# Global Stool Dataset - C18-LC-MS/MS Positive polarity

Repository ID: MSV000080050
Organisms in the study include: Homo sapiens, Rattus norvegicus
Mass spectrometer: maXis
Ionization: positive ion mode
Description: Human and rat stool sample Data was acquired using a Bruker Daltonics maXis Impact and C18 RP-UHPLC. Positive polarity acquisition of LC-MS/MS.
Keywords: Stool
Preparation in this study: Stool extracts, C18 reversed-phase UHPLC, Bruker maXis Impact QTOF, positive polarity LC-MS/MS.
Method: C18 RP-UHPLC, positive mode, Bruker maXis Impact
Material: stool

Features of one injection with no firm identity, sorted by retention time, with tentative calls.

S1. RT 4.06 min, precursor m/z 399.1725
173.1274:100[C8H17N2O2+] 399.1719:99[C22H27N2O3S+ precursor] 129.1008:83[C6H13N2O+] 120.0804:56[C8H10N+] 143.1166:38[C7H15N2O+] 180.0996:38[C10H14NO2+] 244.1288:33 226.1177:33 195.0754:28[C9H11N2O3+] 229.1516:26[C11H21N2O3+ (loss of C11H6S)] 233.1597:26 209.0904:24[C10H13N2O3+ (loss of C12H14S)] 124.0730:22 184.1067:21 128.1058:20[C7H14NO+] 373.1808:20 143.0721:19 125.0686:18 295.1661:17[C20H23O2+ (loss of C2H4N2OS)] 207.1100:17[C11H15N2O2+ (loss of C11H12OS)] 294.1819:17[C20H24NO+ (loss of C2H3NO2S)] 156.0757:17 162.0538:16[C9H8NO2+] 231.1688:16 134.0947:15[C9H12N+] 235.1128:15 181.1045:15 323.1780:15 357.2094:15 391.1934:15 130.0648:14[C9H8N+] 203.0768:14 225.1537:14 147.1105:13 136.0758:13[C8H10NO+] 259.1593:13
-> Likely formula C22H26N2O3S ([M+H]+, ion C22H27N2O3S+). This scan alone may not settle the call.

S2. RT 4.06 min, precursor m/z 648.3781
133.0846:100[C6H13O3+] 631.3490:60[C28H55O15+ (loss of NH3)] 215.1392:56 136.0745:51 120.0802:50 201.1206:42 180.0988:40 524.2588:40 173.0847:39 155.0703:38[C8H11O3+] 111.0416:37 177.1100:34[C8H17O4+] 339.1670:33 247.1092:33[C18H15O+] 229.1521:28 284.1294:28[C17H18NO3+] 159.0743:27 134.0896:27 199.1046:27 129.0522:26 405.2146:26 303.1659:26 358.1618:25 147.1147:25[C11H15+] 217.1029:25 188.0683:25[C11H10NO2+] 130.0890:24 129.0990:24 143.1163:23 331.1747:23[C16H27O7+] 212.1018:23 213.1230:23 211.1044:23 263.0996:22 284.1877:21 237.1235:21
-> The ion is C28H58NO15+. This scan alone may not settle the call.

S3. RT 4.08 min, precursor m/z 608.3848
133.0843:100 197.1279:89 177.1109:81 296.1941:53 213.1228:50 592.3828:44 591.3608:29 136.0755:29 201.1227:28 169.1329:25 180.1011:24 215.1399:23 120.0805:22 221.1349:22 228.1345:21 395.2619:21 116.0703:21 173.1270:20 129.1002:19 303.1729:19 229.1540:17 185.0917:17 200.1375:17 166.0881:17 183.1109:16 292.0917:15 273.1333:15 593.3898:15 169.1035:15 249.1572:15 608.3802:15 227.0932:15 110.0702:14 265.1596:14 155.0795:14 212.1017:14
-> The ion is C26H58NO14+. This scan alone may not settle the call. Some main peaks are unassigned, so the spectrum may be mixed.

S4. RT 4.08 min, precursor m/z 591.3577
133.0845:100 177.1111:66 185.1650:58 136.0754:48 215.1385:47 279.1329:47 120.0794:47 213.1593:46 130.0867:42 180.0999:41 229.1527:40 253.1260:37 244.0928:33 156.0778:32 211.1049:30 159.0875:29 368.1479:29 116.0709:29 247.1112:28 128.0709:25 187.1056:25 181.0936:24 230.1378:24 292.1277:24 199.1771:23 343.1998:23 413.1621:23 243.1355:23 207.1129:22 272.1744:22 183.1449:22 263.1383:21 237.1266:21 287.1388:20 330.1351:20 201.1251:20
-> Low-mass fragments fit 116.0709 C5H10NO2+. Formula: undetermined. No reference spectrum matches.

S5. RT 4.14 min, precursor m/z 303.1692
180.1012:100[C10H14NO2+ (loss of C7H9NO)] 148.0376:58[C8H6NO2+ (loss of C9H17NO)] 124.0746:17[C7H10NO+ (loss of C10H13NO2)] 138.0878:17 120.0788:15[C8H10N+ (loss of C9H13NO3)] 166.0473:13 160.1087:13 136.0758:12[C8H10NO+ (loss of C9H13NO2)] 121.0881:12 214.1220:11[C14H16NO+ (loss of C3H7NO2)] 233.0903:11[C12H13N2O3+ (loss of C5H10)] 156.0794:11[C11H10N+ (loss of C6H13NO3)] 149.1052:10[C9H13N2+ (loss of C8H10O3)] 181.1064:10 201.0926:10 244.1406:10 110.0634:10 190.0938:10 174.1799:9 197.1280:9[C10H17N2O2+ (loss of C7H6O)] 168.0755:9 257.1311:9 136.1118:9[C9H14N+ (loss of C8H9NO3)] 134.0963:9[C9H12N+ (loss of C8H11NO3)] 166.0855:9[C9H12NO2+ (loss of C8H11NO)] 286.1017:9 103.0549:8[C8H7+] 137.0316:8 171.0469:8 164.0701:8[C9H10NO2+ (loss of C8H13NO)] 228.1029:8[C14H14NO2+ (loss of C3H9NO)] 156.0279:8 179.0948:8 193.0422:8 175.1187:8 273.1244:8[C15H17N2O3+ (loss of C2H6)]
-> Likely formula C17H22N2O3 ([M+H]+, ion C17H23N2O3+). This scan alone may not settle the call.

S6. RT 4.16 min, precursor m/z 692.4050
133.0853:100[C6H13O3+] 155.0695:60[C8H11O3+] 675.3787:52[C30H59O16+ (loss of NH3)] 177.1119:49[C8H17O4+] 199.0971:28[C10H15O4+] 173.0795:23[C8H13O4+] 287.1471:23[C14H23O6+] 111.0430:19[C6H7O2+] 175.0952:18[C8H15O4+] 243.1229:17[C12H19O5+] 261.1305:17[C12H21O6+] 676.3790:17 125.0579:16[C7H9O2+] 99.0436:16[C5H7O2+] 134.0886:16 173.1268:16 180.1007:15[C10H14NO2+] 692.4046:15[C30H62NO16+ precursor] 327.1993:13[C14H31O8+] 221.1378:13[C10H21O5+] 303.1616:12 131.0696:11[C6H11O3+] 349.1863:11[C16H29O8+] 239.1466:10[C10H23O6+] 437.2366:10 136.0750:10 305.1615:10 393.2089:10 283.1696:9[C19H23O2+] 171.1146:9[C13H15+] 129.0998:9 258.1405:9 238.1184:8 215.1363:8 159.0924:8 265.1582:8[C19H21O+]
-> Best ion formula, uncertain: C30H62NO16+.

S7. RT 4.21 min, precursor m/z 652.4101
133.0849:100[C6H13O3+] 177.1105:92[C8H17O4+] 136.0751:67 120.0796:55 423.2586:54 326.2098:43[C21H28NO2+] 129.1000:42 227.1737:41 132.1009:40 180.1026:40[C10H14NO2+] 234.1254:35[C17H16N+] 110.0719:33 197.1275:33 186.1178:33 157.0954:31 221.1331:31[C17H17+] 126.0548:30 376.1706:30 357.1654:29 247.1070:28 201.1239:28 303.1692:27 430.1560:27 239.1481:27[C10H23O6+] 415.2423:27 361.1855:26 635.3879:26[C28H59O15+ (loss of NH3)] 636.1913:26 652.4058:26[C28H62NO15+ precursor] 219.1112:25 143.1158:25 283.1417:25 195.1105:25 189.1248:24[C13H17O+] 187.1035:24 368.2300:24
-> Best ion formula, uncertain: C28H62NO15+. This scan alone may not settle the call.

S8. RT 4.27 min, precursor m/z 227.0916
157.0749:100[C10H9N2+ (loss of C2H2N2O)] 227.0916:67[C12H11N4O+ precursor] 175.0856:26 130.0640:20[C9H8N+ (loss of C3H3N3O)] 158.0775:14 199.0968:13[C11H11N4+ (loss of CO)] 103.0535:9[C8H7+ (loss of C4H4N4O)] 172.0866:8[C10H10N3+ (loss of C2HNO)] 200.0809:5[C11H10N3O+ (loss of HCN)] 145.0762:4[C9H9N2+ (loss of C3H2N2O)] 104.0493:3 173.0722:3 176.0874:2 173.0888:2 182.0685:2 159.0779:2
-> Likely formula C12H10N4O ([M+H]+, ion C12H11N4O+).
Chance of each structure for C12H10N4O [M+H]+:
0.17 Cc1cc2nc3nc[nH]c(=O)c3nc2cc1C (in silico)
0.83 other

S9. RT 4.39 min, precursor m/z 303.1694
180.1009:100[C10H14NO2+ (loss of C7H9NO)] 124.0744:26[C7H10NO+ (loss of C10H13NO2)] 138.0906:22[C8H12NO+ (loss of C9H11NO2)] 181.1049:17 120.0803:17[C8H10N+ (loss of C9H13NO3)] 162.0901:11[C10H12NO+ (loss of C7H11NO2)] 121.0878:10 134.0959:8[C9H12N+ (loss of C8H11NO3)] 259.0835:4 125.0780:4 136.1127:4[C9H14N+ (loss of C8H9NO3)] 130.0683:4 110.0618:4 150.0880:3 179.0930:3 244.0908:3 147.0764:3 96.0816:3 170.0240:3 135.1053:3 227.1193:3 245.1225:3 162.1234:3 242.1497:3 106.0639:3 162.0541:3 158.0948:3 227.0830:3 110.0941:2 96.0457:2 133.1013:2 229.1297:2 186.0556:2 131.0825:2 136.0772:2 186.0862:2
-> Likely formula C17H22N2O3 ([M+H]+, ion C17H23N2O3+). This scan alone may not settle the call.

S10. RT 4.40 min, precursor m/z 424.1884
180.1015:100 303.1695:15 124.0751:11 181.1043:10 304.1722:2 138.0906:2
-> Candidate ion formulas, none certain: C20H30N3O5S+, score 0.10. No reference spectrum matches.

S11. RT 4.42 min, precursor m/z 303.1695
180.1006:100[C10H14NO2+ (loss of C7H9NO)] 120.0801:28[C8H10N+ (loss of C9H13NO3)] 138.0906:24[C8H12NO+ (loss of C9H11NO2)] 124.0769:11 121.0877:11 106.0634:9[C7H8N+ (loss of C10H15NO3)] 136.1106:9[C9H14N+ (loss of C8H9NO3)] 181.1030:7 150.0939:7 134.0957:6[C9H12N+ (loss of C8H11NO3)] 228.0934:6 243.0912:5 187.0847:5[C11H11N2O+ (loss of C6H12O2)] 131.0484:4[C9H7O+ (loss of C8H16N2O2)] 266.0849:4 146.0247:4 139.9976:4 192.0615:4 157.0998:4[C12H13+ (loss of C5H10N2O3)] 139.0943:4 189.0630:4 237.1087:4 284.2173:4 173.1302:4 148.0714:4 159.0899:4 257.1337:4 110.0938:4 135.1015:4 258.1012:4 208.1317:3 238.0691:3 227.0803:3 134.0578:3 244.0960:3 179.0928:3
-> Best ion formula, uncertain: C17H23N2O3+.

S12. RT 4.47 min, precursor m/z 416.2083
165.0553:100[C9H9O3+] 207.0659:73[C11H11O4+] 357.1346:51[C20H21O6+ (loss of C3H9N)] 251.0922:41[C13H15O5+ (loss of C10H15NO)] 121.0288:17[C7H5O2+] 211.0755:15[C14H11O2+] 107.0496:14[C7H7O+] 358.1371:11 208.0690:10 271.0975:10[C16H15O4+ (loss of C7H15NO2)] 166.0578:9 239.0711:8[C15H11O3+ (loss of C8H19NO3)] 180.1011:7[C10H14NO2+] 192.0406:7 294.1564:6 252.0952:5 416.2056:5[C23H30NO6+ precursor] 159.0918:4 264.0926:4 285.1114:4 313.1033:3 253.0864:3 256.0745:3 143.1186:3 263.0909:3 240.0742:3 293.1496:3 120.0806:2 193.0939:2 183.0815:2 249.1573:2 212.0760:2
-> Best ion formula, uncertain: C23H30NO6+.

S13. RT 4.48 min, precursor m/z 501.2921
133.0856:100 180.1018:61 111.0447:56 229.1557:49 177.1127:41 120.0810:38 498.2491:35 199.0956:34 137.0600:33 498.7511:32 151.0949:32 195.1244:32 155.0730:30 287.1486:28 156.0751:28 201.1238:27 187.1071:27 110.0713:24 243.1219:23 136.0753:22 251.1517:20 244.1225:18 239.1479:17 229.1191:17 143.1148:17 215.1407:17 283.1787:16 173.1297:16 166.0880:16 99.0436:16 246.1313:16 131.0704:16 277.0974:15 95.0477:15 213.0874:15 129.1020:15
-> Low-mass fragments fit 120.0810 C8H10N+, 111.0447 C6H7O2+. Possible markers: 120.0810 (phenylalanine immonium). Formula: undetermined. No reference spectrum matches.

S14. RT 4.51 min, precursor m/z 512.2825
229.1551:100[C11H21N2O3+] 393.2112:79 217.1052:77 110.0704:70[C5H8N3+] 298.0896:69 215.1391:66[C10H19N2O3+] 261.1315:63 349.1841:63 437.2363:62[C21H33N4O6+ (loss of CH5N3O)] 133.0858:60[C6H13O3+] 305.1572:58 180.1011:54[C10H14NO2+] 243.1223:43 201.1237:43[C9H17N2O3+] 143.1191:41 136.0767:40[C8H10NO+] 260.1273:36[C15H18NO3+] 395.1487:35 155.0709:32[C8H11O3+] 389.1763:30[C14H25N6O7+ (loss of C8H13N)] 159.0925:29[C10H11N2+] 185.1275:29[C9H17N2O2+] 129.1033:28[C6H13N2O+] 183.1501:27[C10H19N2O+] 216.1415:26 120.0807:25[C8H10N+] 177.1113:24 171.1137:23[C8H15N2O2+] 111.0427:22[C6H7O2+] 156.0776:22 230.1591:21 137.0596:21[C8H9O2+] 303.1679:21 350.1928:20 243.0850:20 259.1127:20
-> Best ion formula, uncertain: C22H38N7O7+. This spectrum alone may not be enough to confirm it.

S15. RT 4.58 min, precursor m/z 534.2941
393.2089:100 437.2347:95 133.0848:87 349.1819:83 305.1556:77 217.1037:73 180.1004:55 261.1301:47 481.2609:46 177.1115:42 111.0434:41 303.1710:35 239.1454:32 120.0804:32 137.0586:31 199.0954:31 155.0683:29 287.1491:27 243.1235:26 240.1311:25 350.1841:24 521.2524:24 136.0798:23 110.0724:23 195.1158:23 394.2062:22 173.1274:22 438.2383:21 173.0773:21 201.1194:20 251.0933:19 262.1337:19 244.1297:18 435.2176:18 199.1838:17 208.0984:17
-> Low-mass fragments fit 120.0804 C8H10N+. Possible markers: 120.0804 (phenylalanine immonium). Formula: undetermined. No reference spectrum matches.

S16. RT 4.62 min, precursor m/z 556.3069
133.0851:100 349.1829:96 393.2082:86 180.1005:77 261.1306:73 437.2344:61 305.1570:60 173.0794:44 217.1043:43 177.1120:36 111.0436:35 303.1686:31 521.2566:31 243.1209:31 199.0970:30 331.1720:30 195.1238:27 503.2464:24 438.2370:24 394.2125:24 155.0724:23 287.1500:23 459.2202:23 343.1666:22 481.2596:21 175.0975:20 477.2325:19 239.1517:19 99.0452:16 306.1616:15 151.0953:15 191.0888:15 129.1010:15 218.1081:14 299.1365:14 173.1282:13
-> Candidate ion formulas, none certain: C28H46NO10+, score 0.09. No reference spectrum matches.
